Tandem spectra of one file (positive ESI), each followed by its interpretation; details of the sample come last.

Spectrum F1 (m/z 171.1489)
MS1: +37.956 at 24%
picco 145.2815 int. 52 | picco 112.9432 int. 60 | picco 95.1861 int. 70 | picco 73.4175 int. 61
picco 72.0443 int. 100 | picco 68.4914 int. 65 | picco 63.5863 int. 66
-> Composition C9H19N2O+; not identified further. This scan alone may not settle the call. Much of the strong signal is not assigned to this ion. tR 17.9 min. Energy setting: 50.

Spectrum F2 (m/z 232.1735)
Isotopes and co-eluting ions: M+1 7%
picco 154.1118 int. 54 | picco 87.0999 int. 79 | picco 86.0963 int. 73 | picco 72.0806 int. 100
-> [M+H]+ of C11H22N2O3; a weak lead is ValylIsoleucine, CCC(C)C(NC(=O)C(N)C(C)C)C(=O)O or something close to it. Likely class: Carboxylic acids and derivatives. The selected precursor is its M+1 isotope peak. tR 17.9 min. Energy setting: 50.

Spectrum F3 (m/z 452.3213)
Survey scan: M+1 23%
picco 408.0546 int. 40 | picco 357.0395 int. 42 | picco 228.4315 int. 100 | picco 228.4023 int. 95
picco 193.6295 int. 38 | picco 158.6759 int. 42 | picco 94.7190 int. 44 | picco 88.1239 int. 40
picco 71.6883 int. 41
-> Best ion formula, uncertain: C22H46NO8+. This scan alone may not settle the call. Much of the strong signal is not assigned to this ion. tR 17.9 min. Energy setting: 50.

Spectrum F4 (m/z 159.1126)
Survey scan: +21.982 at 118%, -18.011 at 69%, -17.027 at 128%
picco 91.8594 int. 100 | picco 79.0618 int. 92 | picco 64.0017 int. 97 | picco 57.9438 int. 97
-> Best ion formula, uncertain: C7H15N2O2+. Much of the strong signal is not assigned to this ion. tR 17.9 min. Energy setting: 50.

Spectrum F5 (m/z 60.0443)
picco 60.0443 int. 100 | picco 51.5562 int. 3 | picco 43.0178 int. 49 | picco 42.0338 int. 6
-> Likely Acetamide, CC(N)=O (C2H5NO, [M+H]+). Likely class: Carboximidic acids and derivatives. tR 17.9 min. Energy setting: 50.
Chance of each structure for C2H5NO [M+H]+: Acetamide, CC(N)=O: 0.81; other: 0.19
Annotated peaks: 42.0338 = C2H4N+; 43.0178 = C2H3O+; 60.0443 = C2H6NO+ (precursor)

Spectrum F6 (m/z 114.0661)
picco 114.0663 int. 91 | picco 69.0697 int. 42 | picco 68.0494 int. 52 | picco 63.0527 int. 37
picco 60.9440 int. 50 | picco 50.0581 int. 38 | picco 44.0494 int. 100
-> Ion C4H8N3O+, likely [M+H]+ of C4H7N3O; structure open. The spectrum may be mixed. tR 17.9 min. Energy setting: 50.

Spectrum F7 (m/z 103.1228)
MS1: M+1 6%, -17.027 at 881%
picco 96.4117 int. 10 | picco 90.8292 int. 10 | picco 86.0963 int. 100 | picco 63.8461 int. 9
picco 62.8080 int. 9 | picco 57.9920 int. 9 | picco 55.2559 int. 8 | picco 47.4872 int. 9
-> Ion C5H15N2+, likely [M+H]+ of C5H14N2; structure open. Likely class: Organonitrogen compounds. This scan alone may not settle the call. tR 17.9 min. Energy setting: 50.
Chance of each structure for C5H14N2 [M+H]+: Cadaverine, NCCCCCN: 0.46; other: 0.54
Annotated peaks: 86.0963 = C5H12N+

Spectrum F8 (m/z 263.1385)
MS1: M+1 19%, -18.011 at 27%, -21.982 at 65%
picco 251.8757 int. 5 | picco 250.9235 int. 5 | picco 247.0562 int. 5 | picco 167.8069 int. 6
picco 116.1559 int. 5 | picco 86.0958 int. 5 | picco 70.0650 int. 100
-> [M+H]+ of C14H18N2O3; probably Prolylyphenylalanine, O=C(O)C(Cc1ccccc1)NC(=O)C1CCCN1 or a near isomer. Likely class: Carboxylic acids and derivatives. tR 17.9 min. Energy setting: 50.
Chance of each structure for C14H18N2O3 [M+H]+: Prolylyphenylalanine, O=C(O)C(Cc1ccccc1)NC(=O)C1CCCN1: 0.35; other: 0.65
Annotated peaks: 70.0650 = C4H8N+; 86.0958 = C5H12N+

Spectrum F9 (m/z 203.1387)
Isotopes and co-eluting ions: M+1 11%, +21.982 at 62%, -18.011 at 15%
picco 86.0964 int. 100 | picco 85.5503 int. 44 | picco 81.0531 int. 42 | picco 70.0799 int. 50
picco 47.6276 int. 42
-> Composition C9H19N2O3+; not identified further. Much of the strong signal is not assigned to this ion. tR 17.9 min. Energy setting: 50.

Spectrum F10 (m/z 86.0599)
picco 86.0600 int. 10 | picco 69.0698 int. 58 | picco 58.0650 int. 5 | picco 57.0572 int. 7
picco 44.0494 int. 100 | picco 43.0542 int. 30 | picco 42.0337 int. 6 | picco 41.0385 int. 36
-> Ion C4H8NO+, likely [M+H]+ of C4H7NO; structure open. The spectrum may be mixed. tR 17.9 min. Energy setting: 50.
Chance of each structure for C4H7NO [M+H]+: pyrrolidin-3-one, O=C1CCNC1: 0.10; 2-methylazetidin-3-one, CC1NCC1=O: 0.03; other: 0.87
Annotated peaks: 41.0385 = C3H5+; 42.0337 = C2H4N+; 43.0542 = C3H7+; 44.0494 = C2H6N+; 58.0650 = C3H8N+; 86.0600 = C4H8NO+ (precursor)

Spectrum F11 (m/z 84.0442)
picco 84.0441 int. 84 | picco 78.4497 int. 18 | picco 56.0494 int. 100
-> Composition C4H6NO+; not identified further. This scan alone may not settle the call. The spectrum may be mixed. tR 17.9 min. Energy setting: 50.
Annotated peaks: 56.0494 = C3H6N+; 84.0441 = C4H6NO+ (precursor)

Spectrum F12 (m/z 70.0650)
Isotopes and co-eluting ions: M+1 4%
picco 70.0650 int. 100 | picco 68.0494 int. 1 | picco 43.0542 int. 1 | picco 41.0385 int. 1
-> Composition C4H8N+; not identified further. tR 18.0 min. Energy setting: 50.
Annotated peaks: 41.0385 = C3H5+; 43.0542 = C3H7+; 70.0650 = C4H8N+ (precursor)

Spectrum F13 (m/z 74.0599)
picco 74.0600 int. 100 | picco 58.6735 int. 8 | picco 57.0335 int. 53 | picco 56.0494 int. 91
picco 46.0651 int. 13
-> Ion C3H8NO+, likely [M+H]+ of C3H7NO; structure open. tR 18.0 min. Energy setting: 50.
Chance of each structure for C3H7NO [M+H]+: Aminoacetone, CC(=O)CN: 0.39; Propanamide, CCC(N)=O: 0.09; 2-aminoprop-2-en-1-ol, C=C(N)CO: 0.03; other: 0.49
Annotated peaks: 46.0651 = C2H8N+; 56.0494 = C3H6N+; 57.0335 = C3H5O+; 74.0600 = C3H8NO+ (precursor)

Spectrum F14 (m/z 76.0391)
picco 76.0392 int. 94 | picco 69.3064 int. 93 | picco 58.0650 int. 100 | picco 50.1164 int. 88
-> Best ion formula, uncertain: C2H6NO2+. This scan alone may not settle the call. Much of the strong signal is not assigned to this ion. tR 18.0 min. Energy setting: 50.

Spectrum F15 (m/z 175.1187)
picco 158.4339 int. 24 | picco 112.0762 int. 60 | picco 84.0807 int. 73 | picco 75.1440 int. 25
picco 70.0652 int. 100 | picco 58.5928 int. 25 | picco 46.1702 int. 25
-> Ion C6H15N4O2+, likely [M+H]+ of C6H14N4O2; structure open. The spectrum may be mixed. tR 18.0 min. Energy setting: 50.
Chance of each structure for C6H14N4O2 [M+H]+: Arginine, NC(N)=NCCCC(N)C(=O)O: 0.37; other: 0.63
Annotated peaks: 70.0652 = C4H8N+; 84.0807 = C5H10N+

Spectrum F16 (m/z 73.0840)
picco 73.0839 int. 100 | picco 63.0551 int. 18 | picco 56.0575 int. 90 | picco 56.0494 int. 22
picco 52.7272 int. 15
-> Composition C4H10N+; not identified further. The selected precursor is its M+1 isotope peak. tR 18.0 min. Energy setting: 50.

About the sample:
Organism or sample type: Escherichia coli
Instrument: Thermo Orbitrap Exploris 240
Material: culture supernatant
Strain: clinical isolate
Time: 4 h
Dose: 4x MIC
Dataset: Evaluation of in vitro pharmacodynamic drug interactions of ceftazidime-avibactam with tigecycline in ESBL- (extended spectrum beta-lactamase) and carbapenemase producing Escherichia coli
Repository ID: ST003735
